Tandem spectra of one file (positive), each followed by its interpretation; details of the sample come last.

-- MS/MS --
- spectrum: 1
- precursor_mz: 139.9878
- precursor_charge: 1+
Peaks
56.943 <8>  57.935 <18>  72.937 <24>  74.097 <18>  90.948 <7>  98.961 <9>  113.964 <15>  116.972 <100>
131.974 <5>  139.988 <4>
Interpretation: Likely inorganic or metal-containing ion. Retention 10.4 min.

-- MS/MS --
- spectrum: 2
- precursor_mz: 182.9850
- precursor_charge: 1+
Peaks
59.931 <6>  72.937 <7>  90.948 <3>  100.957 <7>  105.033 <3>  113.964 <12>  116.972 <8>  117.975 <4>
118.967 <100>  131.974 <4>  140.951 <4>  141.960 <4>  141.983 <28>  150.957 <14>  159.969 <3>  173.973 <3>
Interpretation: Likely inorganic or metal-containing ion. Retention 10.4 min.

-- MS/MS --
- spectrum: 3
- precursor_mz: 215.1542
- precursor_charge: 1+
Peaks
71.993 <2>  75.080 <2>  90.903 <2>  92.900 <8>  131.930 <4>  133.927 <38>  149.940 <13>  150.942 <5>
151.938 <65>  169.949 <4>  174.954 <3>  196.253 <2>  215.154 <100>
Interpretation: Likely inorganic or metal-containing ion. Retention 10.4 min.

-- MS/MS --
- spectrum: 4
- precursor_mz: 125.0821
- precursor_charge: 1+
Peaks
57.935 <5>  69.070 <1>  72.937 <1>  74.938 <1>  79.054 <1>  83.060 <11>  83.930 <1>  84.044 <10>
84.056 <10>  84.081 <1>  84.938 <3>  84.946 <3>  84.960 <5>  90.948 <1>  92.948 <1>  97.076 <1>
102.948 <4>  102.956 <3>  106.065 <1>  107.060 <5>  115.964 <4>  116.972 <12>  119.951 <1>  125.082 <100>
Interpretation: Tentative composition C5H9N4+. Retention 10.5 min.

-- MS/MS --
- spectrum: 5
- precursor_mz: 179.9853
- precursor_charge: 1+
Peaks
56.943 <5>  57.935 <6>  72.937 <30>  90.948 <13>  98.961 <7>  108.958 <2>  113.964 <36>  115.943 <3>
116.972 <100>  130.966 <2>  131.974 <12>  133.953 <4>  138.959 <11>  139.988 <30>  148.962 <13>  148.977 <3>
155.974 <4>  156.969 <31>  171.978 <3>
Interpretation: Probably not a sample metabolite as such: iron adduct ion, FeC5H6N3O+. Retention 10.5 min.

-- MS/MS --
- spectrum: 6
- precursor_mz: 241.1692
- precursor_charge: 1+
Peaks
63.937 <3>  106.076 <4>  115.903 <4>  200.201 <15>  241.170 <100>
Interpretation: Tentative composition C16H21N2+. This scan alone may not settle the call. Retention 10.5 min.

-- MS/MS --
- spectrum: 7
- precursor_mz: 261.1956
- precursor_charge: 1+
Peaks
63.940 <5>  95.086 <6> [C7H11+]  176.145 <6>  202.160 <8> [C14H20N+ (loss of C2H5NO)]  261.195 <100> [precursor]
Interpretation: Tentative composition C16H25N2O+. Retention 10.5 min.

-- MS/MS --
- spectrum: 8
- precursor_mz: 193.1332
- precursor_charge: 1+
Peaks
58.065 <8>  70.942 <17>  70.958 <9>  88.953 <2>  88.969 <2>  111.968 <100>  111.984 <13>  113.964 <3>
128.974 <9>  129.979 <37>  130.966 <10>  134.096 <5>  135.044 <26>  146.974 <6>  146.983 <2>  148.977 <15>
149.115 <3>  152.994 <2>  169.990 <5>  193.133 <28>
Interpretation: No confident formula. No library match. Retention 10.5 min.

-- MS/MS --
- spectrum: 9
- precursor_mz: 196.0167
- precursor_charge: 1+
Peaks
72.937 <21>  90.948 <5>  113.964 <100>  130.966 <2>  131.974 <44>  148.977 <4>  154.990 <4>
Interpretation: Likely inorganic or metal-containing ion. Retention 10.5 min.

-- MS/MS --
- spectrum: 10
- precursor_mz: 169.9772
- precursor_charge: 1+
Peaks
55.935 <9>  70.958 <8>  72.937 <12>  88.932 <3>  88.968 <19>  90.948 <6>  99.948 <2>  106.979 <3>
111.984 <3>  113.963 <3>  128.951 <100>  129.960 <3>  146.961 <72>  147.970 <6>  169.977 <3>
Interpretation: Likely inorganic or metal-containing ion. Retention 10.6 min.

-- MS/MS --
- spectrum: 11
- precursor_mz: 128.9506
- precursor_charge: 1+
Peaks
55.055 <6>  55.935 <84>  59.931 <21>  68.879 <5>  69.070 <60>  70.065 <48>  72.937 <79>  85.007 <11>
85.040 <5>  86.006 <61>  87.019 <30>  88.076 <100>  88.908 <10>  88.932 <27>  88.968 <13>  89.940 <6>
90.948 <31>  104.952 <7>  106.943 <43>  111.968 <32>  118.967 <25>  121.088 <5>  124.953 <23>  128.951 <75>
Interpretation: Probably not a sample metabolite as such: iron adduct ion, FeC2H3NO2+. This scan alone may not settle the call. Retention 10.6 min.

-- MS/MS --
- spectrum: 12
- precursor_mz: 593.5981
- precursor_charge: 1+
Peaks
172.884 <2>  309.326 <26> [C20H41N2+]  310.309 <100> [C20H40NO+]  311.313 <11>  317.087 <2>  327.336 <23> [C20H43N2O+]  387.823 <2>
Interpretation: Tentatively CCCCCCCCCCCCCCCCCC(=O)NCCNC(=O)CCCCCCCCCCCCCCCCC or a related isomer (C38H76N2O2, [M+H]+). Retention 10.6 min.
Possible structures for C38H76N2O2 [M+H]+ (probability): 44% CCCCCCCCCCCCCCCCCC(=O)NCCNC(=O)CCCCCCCCCCCCCCCCC; 56% other

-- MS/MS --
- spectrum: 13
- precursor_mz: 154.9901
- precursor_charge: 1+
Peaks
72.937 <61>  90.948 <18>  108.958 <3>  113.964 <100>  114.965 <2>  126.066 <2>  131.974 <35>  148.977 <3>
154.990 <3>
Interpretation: Likely inorganic or metal-containing ion. Retention 10.7 min.

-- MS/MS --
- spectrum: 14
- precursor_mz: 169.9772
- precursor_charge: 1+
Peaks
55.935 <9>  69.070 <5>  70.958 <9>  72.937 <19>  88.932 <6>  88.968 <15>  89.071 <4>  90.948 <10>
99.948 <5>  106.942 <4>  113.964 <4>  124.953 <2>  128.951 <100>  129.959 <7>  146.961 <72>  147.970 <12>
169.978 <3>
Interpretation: Likely inorganic or metal-containing ion. Retention 10.7 min.

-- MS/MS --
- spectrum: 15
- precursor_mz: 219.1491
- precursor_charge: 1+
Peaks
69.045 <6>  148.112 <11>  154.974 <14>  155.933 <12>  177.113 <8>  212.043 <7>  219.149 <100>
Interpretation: Composition C13H19N2O+; not identified further. This scan alone may not settle the call. Retention 10.8 min.

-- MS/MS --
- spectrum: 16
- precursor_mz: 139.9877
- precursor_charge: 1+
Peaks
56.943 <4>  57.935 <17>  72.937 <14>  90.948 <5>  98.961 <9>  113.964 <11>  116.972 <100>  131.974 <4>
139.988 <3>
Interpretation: Likely inorganic or metal-containing ion. Retention 10.8 min.

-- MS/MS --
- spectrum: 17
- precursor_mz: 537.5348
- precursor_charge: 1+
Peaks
76.987 <3>  114.897 <3>  239.221 <4>  281.294 <27> [C18H37N2+]  282.278 <100> [C18H36NO+]  283.283 <6>  299.305 <21> [C18H39N2O+]
Interpretation: Tentatively N-[2-(hexadecanoylamino)ethyl]hexadecanamide, CCCCCCCCCCCCCCCC(=O)NCCNC(=O)CCCCCCCCCCCCCCC or a related isomer (C34H68N2O2, [M+H]+). Retention 10.8 min.
Possible structures for C34H68N2O2 [M+H]+ (probability): 40% N-[2-(hexadecanoylamino)ethyl]hexadecanamide, CCCCCCCCCCCCCCCC(=O)NCCNC(=O)CCCCCCCCCCCCCCC; 60% other

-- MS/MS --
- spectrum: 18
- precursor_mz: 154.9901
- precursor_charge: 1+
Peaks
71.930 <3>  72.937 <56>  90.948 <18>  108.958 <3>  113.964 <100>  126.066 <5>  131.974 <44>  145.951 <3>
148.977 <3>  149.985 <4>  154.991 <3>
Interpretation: Likely inorganic or metal-containing ion. Retention 10.9 min.

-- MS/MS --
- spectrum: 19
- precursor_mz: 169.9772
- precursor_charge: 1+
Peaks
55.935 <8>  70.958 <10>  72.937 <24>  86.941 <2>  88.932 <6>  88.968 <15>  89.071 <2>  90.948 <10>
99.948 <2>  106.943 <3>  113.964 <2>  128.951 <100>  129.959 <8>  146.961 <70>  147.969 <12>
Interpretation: Likely inorganic or metal-containing ion. Retention 10.9 min.

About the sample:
Mass spectrometer: Q Exactive
Method: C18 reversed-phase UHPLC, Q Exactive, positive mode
Run type: blank
Project: SEED - Rat Cecum
Accession: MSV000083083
